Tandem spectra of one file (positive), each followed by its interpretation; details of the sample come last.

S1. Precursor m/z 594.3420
(89.0594 0.57) (C4H9O2+)
(102.0676 0.34)
(124.0801 0.57)
(133.0858 1.00)
(144.0762 0.43)
(146.0931 0.38)
(155.0985 0.21)
(166.0887 0.33)
(177.1118 0.81)
(188.1028 0.35)
Identity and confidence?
Best ion formula, uncertain: C24H52NO15+. The call may need more than this one scan. Estimated probability 0.58. Eluted at 5.6 min.
Chance of each structure for C24H48O15 [M+NH4]+: OCCOCCOCCOCCOCCOCCOCCOCCOCCOC1OC(CO)C(O)C(O)C1O (in silico) 0.11; not listed 0.89

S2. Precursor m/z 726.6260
(89.0590 0.37)
(124.0802 0.25)
(133.0853 1.00)
(146.0928 0.28)
(155.0984 0.19)
(168.1058 0.21)
(177.1115 0.56)
(188.1030 0.19)
(210.1161 0.15)
(221.1328 0.14) (C17H17+)
Identity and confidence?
Best ion formula, uncertain: C43H84NO7+. Estimated probability 0.52. Eluted at 5.5 min.

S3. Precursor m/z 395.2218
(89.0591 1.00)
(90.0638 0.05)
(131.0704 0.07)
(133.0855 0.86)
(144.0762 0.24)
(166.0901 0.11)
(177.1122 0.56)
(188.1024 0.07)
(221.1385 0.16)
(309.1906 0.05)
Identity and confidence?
Probably not a sample metabolite as such: magnesium adduct ion, MgC18H33N3O5+. Estimated probability 0.52. Eluted at 3.7 min.

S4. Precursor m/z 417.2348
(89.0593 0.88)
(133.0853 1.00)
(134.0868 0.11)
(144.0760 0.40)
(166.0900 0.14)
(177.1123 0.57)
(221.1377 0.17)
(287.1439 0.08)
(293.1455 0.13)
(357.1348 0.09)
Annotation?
Probably not a sample metabolite as such: magnesium adduct ion, MgC13H37N4O9+. Estimated probability 0.59. Eluted at 3.8 min.

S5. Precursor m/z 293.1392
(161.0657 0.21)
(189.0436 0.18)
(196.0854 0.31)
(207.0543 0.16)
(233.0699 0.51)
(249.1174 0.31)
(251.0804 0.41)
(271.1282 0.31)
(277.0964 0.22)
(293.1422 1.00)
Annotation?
Probably not a sample metabolite as such: calcium adduct ion, CaC15H25O3+. Estimated probability 0.55. Eluted at 3.3 min.

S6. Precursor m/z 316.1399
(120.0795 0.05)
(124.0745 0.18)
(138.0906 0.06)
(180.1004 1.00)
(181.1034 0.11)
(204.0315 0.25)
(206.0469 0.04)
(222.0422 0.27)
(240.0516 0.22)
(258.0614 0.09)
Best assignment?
Probably not a sample metabolite as such: calcium adduct ion, CaC13H26NO5+. Estimated probability 0.51. Eluted at 5.4 min.

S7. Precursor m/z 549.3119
(89.0591 0.68) (C4H9O2+)
(133.0853 1.00)
(144.0762 0.70)
(166.0894 0.71)
(177.1118 0.51)
(188.1027 0.34)
(210.1145 0.11)
(221.1380 0.23) (C10H21O5+)
(232.1289 0.14)
(547.2907 0.11)
Annotation?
Ion C23H49O14+, likely [M+H]+ of C23H48O14; structure open. Estimated probability 0.81. Eluted at 4.0 min.
Chance of each structure for C23H48O14 [M+H]+: OCCOCCOCCOCCOCCOC(CO)(CO)OCCOCCOCCOCCOCCO 0.18; not listed 0.82

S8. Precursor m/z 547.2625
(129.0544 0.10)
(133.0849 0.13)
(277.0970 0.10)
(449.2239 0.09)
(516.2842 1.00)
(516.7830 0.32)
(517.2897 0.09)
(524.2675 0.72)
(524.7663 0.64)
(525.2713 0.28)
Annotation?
Best ion formula, uncertain: C35H35N2O4+. The call may need more than this one scan. Some main peaks are unassigned, so the spectrum may be mixed. Eluted at 4.0 min.

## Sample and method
Sample origin: Homo sapiens
Acquired on: maXis
Preparation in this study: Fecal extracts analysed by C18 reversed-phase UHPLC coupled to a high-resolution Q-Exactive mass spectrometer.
Clinical group: Crohn's disease
Material: feces
Project: IBD Severity Part 2 Human Samples
